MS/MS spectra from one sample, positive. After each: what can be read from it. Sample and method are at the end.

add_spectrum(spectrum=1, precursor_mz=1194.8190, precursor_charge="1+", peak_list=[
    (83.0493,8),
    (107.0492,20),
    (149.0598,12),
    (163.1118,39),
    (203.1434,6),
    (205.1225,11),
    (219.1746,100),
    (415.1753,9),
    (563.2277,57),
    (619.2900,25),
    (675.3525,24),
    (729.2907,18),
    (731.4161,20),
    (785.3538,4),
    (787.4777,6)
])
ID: [M+NH4]+ of C73H108O12, probably Antioxidant 1010, CC(C)(C)c1cc(CCC(=O)OCC(COC(=O)CCc2cc(C(C)(C)C)c(O)c(C(C)(C)C)c2)(COC(=O)CCc2cc(C(C)(C)C)c(O)c(C(C)(C)C)c2)COC(=O)CCc2cc(C(C)(C)C)c(O)c(C(C)(C)C)c2)cc(C(C)(C)C)c1O. Eluted at 6.6 min.
Possible structures for C73H108O12 [M+NH4]+ (probability): Antioxidant 1010, CC(C)(C)c1cc(CCC(=O)OCC(COC(=O)CCc2cc(C(C)(C)C)c(O)c(C(C)(C)C)c2)(COC(=O)CCc2cc(C(C)(C)C)c(O)c(C(C)(C)C)c2)COC(=O)CCc2cc(C(C)(C)C)c(O)c(C(C)(C)C)c2)cc(C(C)(C)C)c1O (0.85); other (0.15)
Fragment ions: 787.4777 C48H67O9+; 785.3538 C45H53O12+; 731.4161 C44H59O9+; 729.2907 C41H45O12+; 675.3525 C40H51O9+; 415.1753 C23H27O7+; 219.1746 C15H23O+; 205.1225 C13H17O2+; 203.1434 C14H19O+; 163.1118 C11H15O+; 149.0598 C9H9O2+; 107.0492 C7H7O+ hydroxybenzyl; 83.0493 C5H7O+

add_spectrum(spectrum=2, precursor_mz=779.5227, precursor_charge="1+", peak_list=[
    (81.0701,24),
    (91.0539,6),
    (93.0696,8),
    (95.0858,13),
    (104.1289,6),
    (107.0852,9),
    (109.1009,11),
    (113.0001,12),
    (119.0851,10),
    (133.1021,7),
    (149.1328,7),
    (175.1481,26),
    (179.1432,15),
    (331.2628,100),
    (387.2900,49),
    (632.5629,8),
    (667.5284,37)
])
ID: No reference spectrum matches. No formula scored well. Small ions: 149.1328 C11H17+, 119.0851 C9H11+, 109.1009 C8H13+, 107.0852 C8H11+, 95.0858 C7H11+, 93.0696 C7H9+, 91.0539 C7H7+, 81.0701 C6H9+. Eluted at 6.7 min.

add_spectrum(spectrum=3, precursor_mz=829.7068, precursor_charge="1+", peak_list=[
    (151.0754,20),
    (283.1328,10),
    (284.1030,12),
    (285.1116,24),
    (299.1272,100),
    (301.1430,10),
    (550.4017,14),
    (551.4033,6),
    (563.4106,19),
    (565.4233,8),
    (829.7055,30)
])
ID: Tentative composition C56H93O4+. This scan alone may not settle the call. Eluted at 6.7 min.
Fragment ions: 829.7055 C56H93O4+ precursor; 565.4233 C37H57O4+; 563.4106 C37H55O4+; 550.4017 C36H54O4+•; 301.1430 C18H21O4+; 299.1272 C18H19O4+; 285.1116 C17H17O4+; 283.1328 C18H19O3+; 151.0754 C9H11O2+

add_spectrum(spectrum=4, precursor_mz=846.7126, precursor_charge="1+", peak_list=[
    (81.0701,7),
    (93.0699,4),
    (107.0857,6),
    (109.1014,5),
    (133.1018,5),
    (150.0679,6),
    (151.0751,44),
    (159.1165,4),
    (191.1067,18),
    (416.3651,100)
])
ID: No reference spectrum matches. No formula scored well. Small ions: 133.1018 C10H13+, 107.0857 C8H11+, 81.0701 C6H9+. Eluted at 6.7 min.

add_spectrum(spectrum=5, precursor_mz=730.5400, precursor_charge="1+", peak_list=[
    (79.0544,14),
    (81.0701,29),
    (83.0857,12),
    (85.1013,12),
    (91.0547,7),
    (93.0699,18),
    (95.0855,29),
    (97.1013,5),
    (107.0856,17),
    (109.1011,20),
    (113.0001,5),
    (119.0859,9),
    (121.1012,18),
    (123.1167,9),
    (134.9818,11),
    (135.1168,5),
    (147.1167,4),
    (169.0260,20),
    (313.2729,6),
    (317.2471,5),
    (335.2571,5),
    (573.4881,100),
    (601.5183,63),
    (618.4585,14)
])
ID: Tentative composition C40H77NO8P+. Eluted at 6.7 min.
Fragment ions: 601.5183 C39H69O4+; 573.4881 C37H65O4+; 335.2571 C21H35O3+; 317.2471 C21H33O2+; 313.2729 C19H37O3+; 169.0260 C4H10O5P+; 147.1167 C11H15+; 135.1168 C10H15+; 123.1167 C9H15+; 121.1012 C9H13+; 119.0859 C9H11+; 113.0001 CH6O4P+; 109.1011 C8H13+; 107.0856 C8H11+; 97.1013 C7H13+; 95.0855 C7H11+; 93.0699 C7H9+; 91.0547 C7H7+; 85.1013 C6H13+; 83.0857 C6H11+; 81.0701 C6H9+; 79.0544 C6H7+

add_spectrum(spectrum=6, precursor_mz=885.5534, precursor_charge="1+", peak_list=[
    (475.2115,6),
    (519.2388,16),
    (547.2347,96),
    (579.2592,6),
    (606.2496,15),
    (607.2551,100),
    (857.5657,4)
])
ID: [M+H]+ of C55H72N4O6; a weak lead is Pheophytin-b, C=Cc1c(C)c2cc3nc(c4c5[nH]c(cc6nc(cc1[nH]2)C(C=O)=C6CC)c(C)c5C(=O)C4C(=O)OC)C(CCC(=O)OCC=C(C)CCCC(C)CCCC(C)CCCC(C)C)C3C or something close to it. Likely class: Tetrapyrroles and derivatives. Eluted at 6.9 min.
Possible structures for C55H72N4O6 [M+H]+ (probability): Pheophytin-b, C=Cc1c(C)c2cc3nc(c4c5[nH]c(cc6nc(cc1[nH]2)C(C=O)=C6CC)c(C)c5C(=O)C4C(=O)OC)C(CCC(=O)OCC=C(C)CCCC(C)CCCC(C)CCCC(C)C)C3C (0.66); other (0.34)
Fragment ions: 607.2551 C35H35N4O6+; 606.2496 C35H34N4O6+•; 579.2592 C34H35N4O5+; 547.2347 C33H31N4O4+; 519.2388 C32H31N4O3+

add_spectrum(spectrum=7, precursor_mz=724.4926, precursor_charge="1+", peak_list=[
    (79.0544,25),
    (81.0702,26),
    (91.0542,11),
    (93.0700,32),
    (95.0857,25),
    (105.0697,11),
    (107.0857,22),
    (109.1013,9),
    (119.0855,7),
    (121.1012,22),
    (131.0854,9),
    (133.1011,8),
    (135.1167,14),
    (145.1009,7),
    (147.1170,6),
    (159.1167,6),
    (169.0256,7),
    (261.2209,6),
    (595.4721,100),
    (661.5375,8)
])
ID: Tentative composition C38H72NNaO8P+. Another ion of the same compound would help confirm this. Eluted at 6.9 min.
Fragment ions: 261.2209 C18H29O+; 159.1167 C12H15+; 147.1170 C11H15+; 145.1009 C11H13+; 135.1167 C10H15+; 133.1011 C10H13+; 131.0854 C10H11+; 121.1012 C9H13+; 119.0855 C9H11+; 109.1013 C8H13+; 107.0857 C8H11+; 105.0697 C8H9+; 95.0857 C7H11+; 93.0700 C7H9+; 91.0542 C7H7+; 81.0702 C6H9+; 79.0544 C6H7+

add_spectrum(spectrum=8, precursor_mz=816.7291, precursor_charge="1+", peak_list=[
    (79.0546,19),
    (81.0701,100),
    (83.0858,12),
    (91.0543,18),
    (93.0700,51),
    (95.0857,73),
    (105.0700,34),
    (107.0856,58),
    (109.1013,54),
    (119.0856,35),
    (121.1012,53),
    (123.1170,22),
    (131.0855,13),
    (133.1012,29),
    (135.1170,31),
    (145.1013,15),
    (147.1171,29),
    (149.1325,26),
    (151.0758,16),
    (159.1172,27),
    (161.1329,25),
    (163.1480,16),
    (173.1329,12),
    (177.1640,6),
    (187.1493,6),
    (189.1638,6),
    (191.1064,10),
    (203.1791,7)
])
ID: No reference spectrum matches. No formula scored well. Small ions: 173.1329 C13H17+, 163.1480 C12H19+, 161.1329 C12H17+, 159.1172 C12H15+, 151.0758 C9H11O2+, 149.1325 C11H17+, 147.1171 C11H15+, 145.1013 C11H13+, 135.1170 C10H15+, 133.1012 C10H13+, 131.0855 C10H11+, 123.1170 C9H15+, 121.1012 C9H13+, 119.0856 C9H11+, 109.1013 C8H13+, 107.0856 C8H11+, 105.0700 C8H9+, 95.0857 C7H11+, 93.0700 C7H9+, 91.0543 C7H7+, 83.0858 C6H11+, 81.0701 C6H9+, 79.0546 C6H7+. Often a marker: 91.0543 (benzyl or tropylium); isomers are possible. Eluted at 6.9 min.

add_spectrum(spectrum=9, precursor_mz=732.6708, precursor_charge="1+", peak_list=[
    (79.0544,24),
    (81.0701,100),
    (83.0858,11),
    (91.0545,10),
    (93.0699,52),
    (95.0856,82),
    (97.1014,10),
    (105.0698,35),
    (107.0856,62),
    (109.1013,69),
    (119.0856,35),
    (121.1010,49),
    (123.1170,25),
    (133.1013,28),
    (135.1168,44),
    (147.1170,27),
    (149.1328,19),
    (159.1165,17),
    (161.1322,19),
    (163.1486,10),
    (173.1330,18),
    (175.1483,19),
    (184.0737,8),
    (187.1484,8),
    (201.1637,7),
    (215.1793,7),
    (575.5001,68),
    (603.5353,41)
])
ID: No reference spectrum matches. Tentative formulas, best first: C43H90NO7+ (score 0.58, explains 88%). Under C43H90NO7+: peaks explained: 215.1793 C16H23+, 201.1637 C15H21+, 187.1484 C14H19+, 175.1483 C13H19+, 173.1330 C13H17+, 163.1486 C12H19+, 161.1322 C12H17+, 159.1165 C12H15+, 149.1328 C11H17+, 147.1170 C11H15+, 135.1168 C10H15+, 133.1013 C10H13+, 123.1170 C9H15+, 121.1010 C9H13+, 119.0856 C9H11+, 109.1013 C8H13+, 107.0856 C8H11+, 105.0698 C8H9+, 97.1014 C7H13+, 95.0856 C7H11+, 93.0699 C7H9+, 91.0545 C7H7+, 83.0858 C6H11+, 81.0701 C6H9+, 79.0544 C6H7+. Eluted at 6.9 min.

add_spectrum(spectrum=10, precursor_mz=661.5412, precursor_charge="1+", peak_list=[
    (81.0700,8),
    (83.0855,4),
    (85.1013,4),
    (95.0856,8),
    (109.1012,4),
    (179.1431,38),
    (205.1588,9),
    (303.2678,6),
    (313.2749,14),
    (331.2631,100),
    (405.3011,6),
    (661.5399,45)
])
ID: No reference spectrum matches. Tentative formulas, best first: C41H73O6+ (score 0.88, explains 100%). Top candidate: [M+H]+ of C41H72O6. Under C41H73O6+: peaks explained: 405.3011 C25H41O4+, 331.2631 C22H35O2+, 313.2749 C19H37O3+, 303.2678 C21H35O+, 205.1588 C14H21O+, 179.1431 C12H19O+, 109.1012 C8H13+, 95.0856 C7H11+, 85.1013 C6H13+, 83.0855 C6H11+, 81.0700 C6H9+. Eluted at 6.9 min.

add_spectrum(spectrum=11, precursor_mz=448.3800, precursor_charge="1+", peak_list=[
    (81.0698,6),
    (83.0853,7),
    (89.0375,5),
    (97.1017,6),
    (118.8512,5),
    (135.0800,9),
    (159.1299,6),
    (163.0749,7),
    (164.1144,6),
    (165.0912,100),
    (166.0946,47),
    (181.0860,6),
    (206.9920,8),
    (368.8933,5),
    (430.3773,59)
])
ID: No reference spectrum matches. No formula scored well. Small ions: 165.0912 C10H13O2+, 97.1017 C7H13+, 83.0853 C6H11+, 81.0698 C6H9+. Eluted at 6.9 min.

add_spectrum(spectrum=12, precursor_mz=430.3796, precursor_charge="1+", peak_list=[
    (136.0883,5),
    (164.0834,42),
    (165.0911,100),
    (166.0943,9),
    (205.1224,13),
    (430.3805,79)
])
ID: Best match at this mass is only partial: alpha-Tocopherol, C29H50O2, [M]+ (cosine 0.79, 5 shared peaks). No formula scored well. Eluted at 7.0 min.

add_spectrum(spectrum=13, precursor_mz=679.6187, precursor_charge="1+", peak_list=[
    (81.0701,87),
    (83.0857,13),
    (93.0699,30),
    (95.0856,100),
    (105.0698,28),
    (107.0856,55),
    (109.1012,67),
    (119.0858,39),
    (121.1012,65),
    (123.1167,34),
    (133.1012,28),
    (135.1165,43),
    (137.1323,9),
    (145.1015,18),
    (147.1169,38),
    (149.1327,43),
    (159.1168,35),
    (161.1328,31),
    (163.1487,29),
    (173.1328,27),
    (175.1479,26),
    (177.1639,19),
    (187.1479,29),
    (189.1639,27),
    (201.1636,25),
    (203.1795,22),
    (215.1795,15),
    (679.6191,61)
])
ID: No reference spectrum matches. Tentative formulas, best first: C50H79+ (score 0.71, explains 100%). Top candidate: [M+H]+ of C50H78. Under C50H79+: assigned ions: 215.1795 C16H23+, 203.1795 C15H23+, 201.1636 C15H21+, 189.1639 C14H21+, 187.1479 C14H19+, 177.1639 C13H21+, 175.1479 C13H19+, 173.1328 C13H17+, 163.1487 C12H19+, 161.1328 C12H17+, 159.1168 C12H15+, 149.1327 C11H17+, 147.1169 C11H15+, 145.1015 C11H13+, 137.1323 C10H17+, 135.1165 C10H15+, 133.1012 C10H13+, 123.1167 C9H15+, 121.1012 C9H13+, 119.0858 C9H11+, 109.1012 C8H13+, 107.0856 C8H11+, 105.0698 C8H9+, 95.0856 C7H11+, 93.0699 C7H9+, 83.0857 C6H11+, 81.0701 C6H9+. Eluted at 7.0 min.

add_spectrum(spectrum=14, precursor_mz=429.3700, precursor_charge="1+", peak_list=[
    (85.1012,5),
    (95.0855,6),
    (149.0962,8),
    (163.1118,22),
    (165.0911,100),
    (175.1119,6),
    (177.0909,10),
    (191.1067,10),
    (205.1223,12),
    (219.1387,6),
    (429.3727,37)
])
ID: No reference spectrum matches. No formula scored well. Small ions: 163.1118 C11H15O+, 149.0962 C10H13O+, 95.0855 C7H11+. Eluted at 7.0 min.

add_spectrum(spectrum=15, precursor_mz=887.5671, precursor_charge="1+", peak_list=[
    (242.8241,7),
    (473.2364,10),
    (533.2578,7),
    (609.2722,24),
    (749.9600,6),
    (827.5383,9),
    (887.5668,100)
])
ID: Tentative composition C55H75N4O6+. Eluted at 7.0 min.
Possible structures for C55H74N4O6 [M+H]+ (probability): Bacteriochlorophyll B, CC=C1c2cc3[nH]c4c(c3C)C(=O)C(C(=O)OC)c4c3nc(cc4[nH]c(cc(n2)C1C)c(C(C)=O)c4C)C(C)C3CCC(=O)OCC=C(C)CCCC(C)CCCC(C)CCCC(C)C (0.17); C=Cc1c(C)c2cc3nc(c4c5[nH]c(cc6nc(cc1[nH]2)C(CO)=C6CC)c(C)c5C(O)=C4C(=O)OC)C(CCC(=O)OCC=C(C)CCCC(C)CCCC(C)CCCC(C)C)C3C (0.05); CCC1=C(C)c2cc3[nH]c(cc4nc(c5c6[nH]c(cc1n2)c(C)c6C(=O)C5C(=O)OC)C(CCC(=O)OCC=C(C)CCCC(C)CCCC(C)CCCC(C)C)C4C)c(C)c3C(C)=O (0.04); C=CC1c2cc3[nH]c4c(c3C)C(=O)C(C(=O)OC)=c4c3nc(cc4[nH]c(cc(n2)C1C)c(=C(C)O)c4C)C(C)C3CCC(=O)OCC=C(C)CCCC(C)CCCC(C)CCCC(C)C (0.04); C=Cc1c(=CO)c2cc3nc(c4c5nc(cc6[nH]c(cc1[nH]2)c(C)c6CC)=C(C)C5=C(O)C4C(=O)OC)C(CCC(=O)OCC=C(C)CCCC(C)CCCC(C)CCCC(C)C)C3C (0.04); other (0.66)
Fragment ions: 887.5668 C55H75N4O6+ precursor; 827.5383 C54H71N2O5+; 609.2722 C35H37N4O6+; 533.2578 C35H35NO4+•; 473.2364 C33H31NO2+•

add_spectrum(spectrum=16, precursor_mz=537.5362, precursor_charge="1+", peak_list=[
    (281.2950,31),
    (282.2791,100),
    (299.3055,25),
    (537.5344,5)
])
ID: Likely N-[2-(hexadecanoylamino)ethyl]hexadecanamide, CCCCCCCCCCCCCCCC(=O)NCCNC(=O)CCCCCCCCCCCCCCC or a close isomer (C34H68N2O2, [M+H]+). Likely class: Fatty Acyls. Eluted at 7.0 min.
Possible structures for C34H68N2O2 [M+H]+ (probability): N-[2-(hexadecanoylamino)ethyl]hexadecanamide, CCCCCCCCCCCCCCCC(=O)NCCNC(=O)CCCCCCCCCCCCCCC (0.73); 2-hexyl-N-[2-(2-hexyldecanoylamino)ethyl]decanamide, CCCCCCCCC(CCCCCC)C(=O)NCCNC(=O)C(CCCCCC)CCCCCCCC (0.04); other (0.23)
Fragment ions: 537.5344 C34H69N2O2+ precursor; 299.3055 C18H39N2O+; 282.2791 C18H36NO+; 281.2950 C18H37N2+

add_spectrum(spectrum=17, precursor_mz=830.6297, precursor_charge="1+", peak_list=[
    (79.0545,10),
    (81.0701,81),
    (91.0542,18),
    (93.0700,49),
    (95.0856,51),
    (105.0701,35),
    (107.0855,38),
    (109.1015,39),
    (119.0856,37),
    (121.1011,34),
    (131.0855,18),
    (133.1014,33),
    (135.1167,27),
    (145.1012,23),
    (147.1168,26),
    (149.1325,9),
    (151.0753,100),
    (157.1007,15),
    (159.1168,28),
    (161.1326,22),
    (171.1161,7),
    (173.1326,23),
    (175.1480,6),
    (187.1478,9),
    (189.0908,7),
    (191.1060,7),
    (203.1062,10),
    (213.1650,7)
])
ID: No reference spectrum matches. No formula scored well. Small ions: 173.1326 C13H17+, 161.1326 C12H17+, 159.1168 C12H15+, 157.1007 C12H13+, 149.1325 C11H17+, 147.1168 C11H15+, 145.1012 C11H13+, 135.1167 C10H15+, 133.1014 C10H13+, 131.0855 C10H11+, 121.1011 C9H13+, 119.0856 C9H11+, 109.1015 C8H13+, 107.0855 C8H11+, 105.0701 C8H9+, 95.0856 C7H11+, 93.0700 C7H9+, 91.0542 C7H7+, 81.0701 C6H9+, 79.0545 C6H7+. Often a marker: 91.0542 (benzyl or tropylium); isomers are possible. Eluted at 7.0 min.

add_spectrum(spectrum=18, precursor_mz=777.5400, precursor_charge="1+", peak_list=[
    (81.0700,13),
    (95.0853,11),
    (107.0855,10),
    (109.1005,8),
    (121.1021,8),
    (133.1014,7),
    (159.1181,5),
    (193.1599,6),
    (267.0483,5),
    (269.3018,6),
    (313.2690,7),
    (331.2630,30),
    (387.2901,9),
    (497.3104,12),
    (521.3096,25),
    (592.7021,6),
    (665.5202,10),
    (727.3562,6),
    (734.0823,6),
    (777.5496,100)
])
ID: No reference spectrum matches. No formula scored well. Small ions: 133.1014 C10H13+, 107.0855 C8H11+, 95.0853 C7H11+, 81.0700 C6H9+. Eluted at 7.0 min.

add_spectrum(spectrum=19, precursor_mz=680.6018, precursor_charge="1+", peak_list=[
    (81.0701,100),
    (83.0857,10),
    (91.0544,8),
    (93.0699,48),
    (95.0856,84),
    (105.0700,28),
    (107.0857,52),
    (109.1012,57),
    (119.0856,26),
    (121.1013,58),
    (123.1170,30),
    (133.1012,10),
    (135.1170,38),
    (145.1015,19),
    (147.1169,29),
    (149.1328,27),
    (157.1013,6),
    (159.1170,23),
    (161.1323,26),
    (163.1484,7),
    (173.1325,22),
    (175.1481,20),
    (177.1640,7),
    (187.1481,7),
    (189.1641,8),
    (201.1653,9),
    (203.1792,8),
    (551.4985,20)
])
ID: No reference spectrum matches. No formula scored well. Small ions: 173.1325 C13H17+, 163.1484 C12H19+, 161.1323 C12H17+, 159.1170 C12H15+, 157.1013 C12H13+, 149.1328 C11H17+, 147.1169 C11H15+, 145.1015 C11H13+, 135.1170 C10H15+, 133.1012 C10H13+, 123.1170 C9H15+, 121.1013 C9H13+, 119.0856 C9H11+, 109.1012 C8H13+, 107.0857 C8H11+, 105.0700 C8H9+, 95.0856 C7H11+, 93.0699 C7H9+, 91.0544 C7H7+, 83.0857 C6H11+, 81.0701 C6H9+. Eluted at 7.1 min.

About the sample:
Organism: Cucumis melo (melon)
Acquired on: Q Exactive
Time: 5 days
Material: leaves
Treatment: Pseudomonas chlororaphis 1606 alone
Project: bacterized leaves
